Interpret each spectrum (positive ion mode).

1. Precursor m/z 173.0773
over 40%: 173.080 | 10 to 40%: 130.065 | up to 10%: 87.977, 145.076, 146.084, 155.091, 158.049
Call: Unassigned. Eluted at 10.4 min.

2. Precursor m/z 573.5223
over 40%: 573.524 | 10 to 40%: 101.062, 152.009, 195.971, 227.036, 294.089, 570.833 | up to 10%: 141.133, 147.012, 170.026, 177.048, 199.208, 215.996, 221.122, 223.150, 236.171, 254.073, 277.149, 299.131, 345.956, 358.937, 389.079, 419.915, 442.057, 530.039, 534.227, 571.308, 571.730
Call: Best ion formula, uncertain: C36H70NaO3+. Another ion of the same compound would help confirm this. Eluted at 10.4 min.

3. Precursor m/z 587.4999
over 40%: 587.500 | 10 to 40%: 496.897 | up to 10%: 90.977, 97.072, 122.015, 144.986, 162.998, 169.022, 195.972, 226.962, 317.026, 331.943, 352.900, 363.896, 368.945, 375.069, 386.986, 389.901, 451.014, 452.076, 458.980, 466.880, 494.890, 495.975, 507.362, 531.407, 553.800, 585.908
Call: Best ion formula, uncertain: C36H68NaO4+. Another ion of the same compound would help confirm this. Eluted at 10.4 min.

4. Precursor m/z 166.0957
over 40%: 124.086 [C6H10N3+ (loss of C2H2O)], 166.097 [precursor] | 10 to 40%: 125.084 | up to 10%: 80.945, 83.061 [C4H7N2+ (loss of C4H5NO)], 84.034, 84.047, 98.061, 106.905, 107.059, 121.064, 126.085, 147.094, 148.089, 149.078, 162.127
Call: Ion C8H12N3O+, likely [M+H]+ of C8H11N3O; structure open. Confidence 0.86. Eluted at 10.4 min.
Possible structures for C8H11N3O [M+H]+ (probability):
  CC(=O)Nc1ccc(C)c(N)n1 (in silico): 0.08
  CC(=O)Nc1cc(C)cc(N)n1 (in silico): 0.04
  CC(=O)Nc1nc(N)ccc1C (in silico): 0.03
  something else: 0.85

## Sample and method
Mass spectrometer: impact
Method: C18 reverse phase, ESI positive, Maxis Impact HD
Run type: blank
Data set: Malawi Legume Study
Keywords: Stool, metabolomics
